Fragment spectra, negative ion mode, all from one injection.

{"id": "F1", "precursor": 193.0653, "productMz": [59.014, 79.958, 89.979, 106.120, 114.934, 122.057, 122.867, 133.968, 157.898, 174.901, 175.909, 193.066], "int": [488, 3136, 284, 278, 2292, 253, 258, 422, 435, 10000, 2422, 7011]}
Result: Best ion formula, uncertain: C6H13N2O3S-. Another ion of the same compound would help confirm this. The spectrum may be mixed. Observed at 296 s. Collision energy 40.

{"id": "F2", "precursor": 166.0179, "productMz": [79.957, 80.965, 136.008, 166.018], "int": [10000, 4460, 2250, 5317], "label": ["", "HO3S-", "C3H6NO3S-", "C4H8NO4S- (precursor)"]}
Result: Tentatively 2-(2-oxoethylamino)ethanesulfonic acid, O=CCNCCS(=O)(=O)O (C4H9NO4S, [M-H]-). Class: Organic sulfonic acids and derivatives. Observed at 296 s. Collision energy 40.
Structure candidates for C4H9NO4S [M-H]-, most likely first: 2-(2-oxoethylamino)ethanesulfonic acid, O=CCNCCS(=O)(=O)O 0.61; 3-amino-4-oxobutane-1-sulfonic acid, NC(C=O)CCS(=O)(=O)O 0.12; none of these 0.27

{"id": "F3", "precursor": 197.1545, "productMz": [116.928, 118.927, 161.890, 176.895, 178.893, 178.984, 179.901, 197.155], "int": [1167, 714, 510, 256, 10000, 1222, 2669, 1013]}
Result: Best ion formula, uncertain: C12H21O2-. The spectrum may be mixed. Observed at 296 s. Collision energy 40.

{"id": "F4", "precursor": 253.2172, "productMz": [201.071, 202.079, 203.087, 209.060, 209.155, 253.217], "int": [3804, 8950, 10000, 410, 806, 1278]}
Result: Ion C16H29O2-, likely [M-H]- of C16H30O2; structure open. Much of the strong signal is not assigned to this ion. The spectrum may be mixed. Observed at 297 s. Collision energy 40.

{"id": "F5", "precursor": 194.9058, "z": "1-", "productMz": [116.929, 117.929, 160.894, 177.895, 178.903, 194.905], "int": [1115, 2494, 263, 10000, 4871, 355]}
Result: Reads as inorganic or metal-containing ion. Observed at 298 s. Collision energy 40.

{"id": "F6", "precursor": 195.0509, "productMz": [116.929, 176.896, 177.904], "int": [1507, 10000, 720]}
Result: Best ion formula, uncertain: C6H11O7-. The spectrum may be mixed. Observed at 298 s. Collision energy 30.

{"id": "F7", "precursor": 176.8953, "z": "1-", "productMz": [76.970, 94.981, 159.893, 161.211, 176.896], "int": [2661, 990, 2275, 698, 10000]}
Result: Reads as inorganic or metal-containing ion. Observed at 299 s. Collision energy 40.

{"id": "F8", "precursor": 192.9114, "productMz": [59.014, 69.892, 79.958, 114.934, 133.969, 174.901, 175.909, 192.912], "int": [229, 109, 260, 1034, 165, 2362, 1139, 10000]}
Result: Reads as inorganic or metal-containing ion. Observed at 299 s. Collision energy 40.

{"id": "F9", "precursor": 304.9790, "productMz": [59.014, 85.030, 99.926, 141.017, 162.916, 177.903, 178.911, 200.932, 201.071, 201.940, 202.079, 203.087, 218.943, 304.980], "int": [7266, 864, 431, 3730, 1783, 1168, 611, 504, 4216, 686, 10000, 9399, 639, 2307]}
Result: No formula scored well. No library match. The spectrum may be mixed. Observed at 299 s. Collision energy 40.

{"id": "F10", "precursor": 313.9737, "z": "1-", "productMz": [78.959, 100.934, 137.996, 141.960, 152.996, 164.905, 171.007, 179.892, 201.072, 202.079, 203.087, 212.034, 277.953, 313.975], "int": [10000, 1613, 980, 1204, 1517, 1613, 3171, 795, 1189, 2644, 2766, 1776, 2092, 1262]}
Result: Reads as inorganic or metal-containing ion. Observed at 302 s. Collision energy 40.

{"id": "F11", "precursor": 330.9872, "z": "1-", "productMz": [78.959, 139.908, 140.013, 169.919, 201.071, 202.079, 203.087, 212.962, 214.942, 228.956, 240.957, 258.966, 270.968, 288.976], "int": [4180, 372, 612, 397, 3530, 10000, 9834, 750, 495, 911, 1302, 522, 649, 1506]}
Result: Reads as inorganic or metal-containing ion. Observed at 303 s. Collision energy 40.

{"id": "F12", "precursor": 167.9974, "productMz": [68.012, 71.014, 80.965, 82.954, 99.883, 150.972, 167.998], "int": [1188, 3303, 10000, 1283, 1144, 1329, 6255], "label": ["", "C3H3O2-", "HO3S-", "", "", "", "C3H6NO5S- (precursor)"]}
Result: Likely cysteic acid, NC(CS(=O)(=O)O)C(=O)O (C3H7NO5S, [M-H]-). Class: Carboxylic acids and derivatives. Observed at 304 s. Collision energy 40.
Structure candidates for C3H7NO5S [M-H]-, most likely first: cysteic acid, NC(CS(=O)(=O)O)C(=O)O 0.78; none of these 0.22

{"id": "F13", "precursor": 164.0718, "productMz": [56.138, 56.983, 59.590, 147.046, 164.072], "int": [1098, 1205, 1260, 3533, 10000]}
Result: The ion is C9H10NO2-. This scan alone may not settle the call. Observed at 304 s. Collision energy 10.

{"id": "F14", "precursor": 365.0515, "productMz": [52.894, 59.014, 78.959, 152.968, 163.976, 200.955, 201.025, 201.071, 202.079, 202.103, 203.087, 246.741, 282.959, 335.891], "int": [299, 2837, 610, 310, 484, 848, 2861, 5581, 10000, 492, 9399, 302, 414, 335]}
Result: Candidate ion formulas, none certain: C19H16Cl2FO2- (score 0.30, explains 74%); C17H12ClF2N2O3- (score 0.27, explains 71%). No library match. The spectrum may be mixed. Observed at 309 s. Collision energy 40.

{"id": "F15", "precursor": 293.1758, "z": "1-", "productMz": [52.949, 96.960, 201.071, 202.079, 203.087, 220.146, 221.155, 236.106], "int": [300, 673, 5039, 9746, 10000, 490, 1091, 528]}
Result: Best ion formula, uncertain: C17H25O4-. Much of the strong signal is not assigned to this ion. Observed at 309 s. Collision energy 40.

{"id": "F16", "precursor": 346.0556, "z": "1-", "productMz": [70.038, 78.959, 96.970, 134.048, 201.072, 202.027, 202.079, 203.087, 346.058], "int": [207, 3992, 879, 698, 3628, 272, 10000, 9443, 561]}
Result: Best ion formula, uncertain: C10H13N5O7P-. Much of the strong signal is not assigned to this ion. Observed at 310 s. Collision energy 50.

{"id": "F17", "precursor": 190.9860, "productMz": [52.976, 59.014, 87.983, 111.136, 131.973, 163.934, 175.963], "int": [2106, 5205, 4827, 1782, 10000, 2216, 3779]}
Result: Reads as inorganic or metal-containing ion. Observed at 311 s. Collision energy 40.

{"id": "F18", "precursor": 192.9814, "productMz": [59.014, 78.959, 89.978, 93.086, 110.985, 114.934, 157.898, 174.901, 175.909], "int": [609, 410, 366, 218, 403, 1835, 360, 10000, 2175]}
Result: Reads as inorganic or metal-containing ion. The spectrum may be mixed. Observed at 314 s. Collision energy 40.

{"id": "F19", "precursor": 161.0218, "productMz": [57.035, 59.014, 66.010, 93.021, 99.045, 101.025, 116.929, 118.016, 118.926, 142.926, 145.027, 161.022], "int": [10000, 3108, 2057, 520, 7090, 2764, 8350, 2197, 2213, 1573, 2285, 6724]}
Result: No formula scored well. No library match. The spectrum may be mixed. Observed at 315 s. Collision energy 40.

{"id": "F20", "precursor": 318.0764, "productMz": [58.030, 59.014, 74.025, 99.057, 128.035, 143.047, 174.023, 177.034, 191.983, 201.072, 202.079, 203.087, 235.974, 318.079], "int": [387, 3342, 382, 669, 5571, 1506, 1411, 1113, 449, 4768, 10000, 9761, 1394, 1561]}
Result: Candidate ion formulas, none certain: C19H12NO4- (score 0.12, explains 64%). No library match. Observed at 316 s. Collision energy 40.

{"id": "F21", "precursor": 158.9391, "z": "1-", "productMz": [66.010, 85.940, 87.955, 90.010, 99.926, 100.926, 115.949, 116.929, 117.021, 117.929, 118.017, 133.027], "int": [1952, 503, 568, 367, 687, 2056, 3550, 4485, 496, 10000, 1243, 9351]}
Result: Reads as inorganic or metal-containing ion. Observed at 317 s. Collision energy 40.

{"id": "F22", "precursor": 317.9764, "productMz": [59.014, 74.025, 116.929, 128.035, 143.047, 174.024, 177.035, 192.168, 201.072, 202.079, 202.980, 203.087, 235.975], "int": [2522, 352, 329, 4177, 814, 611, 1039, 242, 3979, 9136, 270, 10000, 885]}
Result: No formula scored well. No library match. The spectrum may be mixed. Observed at 317 s. Collision energy 40.

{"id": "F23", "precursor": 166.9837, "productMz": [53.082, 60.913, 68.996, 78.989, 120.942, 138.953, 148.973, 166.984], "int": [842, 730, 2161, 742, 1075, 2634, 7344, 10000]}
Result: Mass differences fit H2O to 148.973, C2H4 to 138.953, C2H6O to 120.942. Candidate ion formulas, none certain: C4H7O3S2- (score 0.24, explains 28%). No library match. Observed at 317 s. Collision energy 40.

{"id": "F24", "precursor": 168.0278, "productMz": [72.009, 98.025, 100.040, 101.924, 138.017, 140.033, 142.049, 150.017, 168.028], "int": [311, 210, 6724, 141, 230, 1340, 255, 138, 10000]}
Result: Likely salt cluster ion: C5H7NO4Na-. Observed at 318 s. Collision energy 40.

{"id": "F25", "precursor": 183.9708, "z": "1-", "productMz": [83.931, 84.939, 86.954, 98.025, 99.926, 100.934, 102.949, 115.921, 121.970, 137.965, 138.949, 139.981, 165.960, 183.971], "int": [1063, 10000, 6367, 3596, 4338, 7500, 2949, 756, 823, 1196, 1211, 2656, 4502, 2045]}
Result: Reads as inorganic or metal-containing ion. Observed at 318 s. Collision energy 40.

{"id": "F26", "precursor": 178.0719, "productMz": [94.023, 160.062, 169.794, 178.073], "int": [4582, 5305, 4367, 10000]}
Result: Best ion formula, uncertain: C6H12NO5-. The spectrum may be mixed. Observed at 318 s. Collision energy 30.

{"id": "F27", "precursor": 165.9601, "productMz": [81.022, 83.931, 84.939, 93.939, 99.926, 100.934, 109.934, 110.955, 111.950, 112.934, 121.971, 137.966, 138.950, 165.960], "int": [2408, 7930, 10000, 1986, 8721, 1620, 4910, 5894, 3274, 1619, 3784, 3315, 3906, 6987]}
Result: Reads as inorganic or metal-containing ion. Observed at 318 s. Collision energy 40.

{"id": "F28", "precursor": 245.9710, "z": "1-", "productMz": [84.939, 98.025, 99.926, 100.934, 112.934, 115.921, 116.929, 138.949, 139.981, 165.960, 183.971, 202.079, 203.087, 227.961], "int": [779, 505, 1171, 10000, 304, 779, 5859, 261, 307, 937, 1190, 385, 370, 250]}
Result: Reads as inorganic or metal-containing ion. Observed at 319 s. Collision energy 40.

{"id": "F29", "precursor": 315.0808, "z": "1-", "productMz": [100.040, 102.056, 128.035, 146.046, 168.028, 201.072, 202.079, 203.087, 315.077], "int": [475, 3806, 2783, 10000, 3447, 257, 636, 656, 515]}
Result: No formula scored well. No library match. Observed at 319 s. Collision energy 40.

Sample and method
Instrument: Thermo Orbitrap Exploris 120
This injection: run type: pooled QC; material: Colon; chromatography: HILIC; Atlantis Premier BEH Z-HILIC Column (2.1 × 100 mm, 1.7 μm)
Data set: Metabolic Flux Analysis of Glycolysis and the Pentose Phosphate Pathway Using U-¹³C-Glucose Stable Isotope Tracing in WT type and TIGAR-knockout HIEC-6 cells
